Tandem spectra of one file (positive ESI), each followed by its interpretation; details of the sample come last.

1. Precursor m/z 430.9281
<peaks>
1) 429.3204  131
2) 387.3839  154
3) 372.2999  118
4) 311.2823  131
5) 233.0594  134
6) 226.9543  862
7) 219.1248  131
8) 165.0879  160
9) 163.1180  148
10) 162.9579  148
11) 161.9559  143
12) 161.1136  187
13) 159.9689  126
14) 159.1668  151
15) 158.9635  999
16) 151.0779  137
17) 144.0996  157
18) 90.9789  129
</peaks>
Reads as inorganic or metal-containing ion. This scan alone may not settle the call. Eluted at 10.2 min.

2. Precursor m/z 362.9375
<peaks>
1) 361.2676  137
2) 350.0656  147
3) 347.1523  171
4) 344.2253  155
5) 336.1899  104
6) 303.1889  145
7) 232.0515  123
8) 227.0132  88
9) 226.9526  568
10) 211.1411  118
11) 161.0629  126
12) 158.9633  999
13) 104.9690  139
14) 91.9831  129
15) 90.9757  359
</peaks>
Reads as inorganic or metal-containing ion. This scan alone may not settle the call. Eluted at 10.2 min.

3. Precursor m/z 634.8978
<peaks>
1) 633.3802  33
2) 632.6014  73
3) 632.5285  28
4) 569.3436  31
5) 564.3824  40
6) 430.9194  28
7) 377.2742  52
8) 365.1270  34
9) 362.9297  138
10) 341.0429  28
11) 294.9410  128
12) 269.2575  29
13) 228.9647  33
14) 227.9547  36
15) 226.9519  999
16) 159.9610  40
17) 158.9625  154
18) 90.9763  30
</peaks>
Reads as inorganic or metal-containing ion. Eluted at 10.4 min.

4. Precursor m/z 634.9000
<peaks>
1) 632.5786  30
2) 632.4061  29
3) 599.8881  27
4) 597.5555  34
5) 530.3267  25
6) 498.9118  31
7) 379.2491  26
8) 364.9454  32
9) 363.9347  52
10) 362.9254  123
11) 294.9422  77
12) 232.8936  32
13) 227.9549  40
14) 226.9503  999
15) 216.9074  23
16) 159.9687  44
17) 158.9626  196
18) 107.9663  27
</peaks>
Reads as inorganic or metal-containing ion. Eluted at 10.9 min.

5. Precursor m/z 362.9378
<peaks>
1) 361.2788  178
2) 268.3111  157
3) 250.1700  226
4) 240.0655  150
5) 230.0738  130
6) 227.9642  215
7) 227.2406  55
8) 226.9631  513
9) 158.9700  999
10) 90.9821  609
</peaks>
Reads as inorganic or metal-containing ion. Eluted at 11.3 min.

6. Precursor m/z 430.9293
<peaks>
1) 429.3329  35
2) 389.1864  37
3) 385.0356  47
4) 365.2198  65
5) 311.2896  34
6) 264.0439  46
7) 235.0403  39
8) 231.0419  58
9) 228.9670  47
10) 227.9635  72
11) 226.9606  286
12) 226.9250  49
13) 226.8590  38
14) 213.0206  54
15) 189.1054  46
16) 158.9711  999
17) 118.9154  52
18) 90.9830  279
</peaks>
Reads as inorganic or metal-containing ion. Eluted at 11.8 min.

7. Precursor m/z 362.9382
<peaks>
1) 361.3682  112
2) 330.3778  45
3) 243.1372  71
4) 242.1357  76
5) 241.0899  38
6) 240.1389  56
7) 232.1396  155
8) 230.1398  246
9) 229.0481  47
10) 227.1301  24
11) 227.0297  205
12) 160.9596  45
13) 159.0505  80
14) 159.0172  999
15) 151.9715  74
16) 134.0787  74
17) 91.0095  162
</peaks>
Reads as inorganic or metal-containing ion. This scan alone may not settle the call. Eluted at 12.9 min.

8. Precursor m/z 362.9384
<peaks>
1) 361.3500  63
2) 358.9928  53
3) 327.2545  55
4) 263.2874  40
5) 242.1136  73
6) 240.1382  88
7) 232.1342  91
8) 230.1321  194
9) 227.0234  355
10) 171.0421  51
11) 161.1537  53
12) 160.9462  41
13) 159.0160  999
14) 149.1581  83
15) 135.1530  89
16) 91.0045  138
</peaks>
Reads as inorganic or metal-containing ion. This scan alone may not settle the call. Eluted at 13.0 min.

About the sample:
Organism listed for the study: Scleractinia
Mass spectrometer: maXis
Preparation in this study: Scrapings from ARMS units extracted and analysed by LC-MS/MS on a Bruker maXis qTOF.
Sample: material: ARMS unit scrapings; method: maXis qTOF LC-MS; setting: coral reef with pH gradient, Papua New Guinea
Title: Papua New Guinea pH gradient ARMS
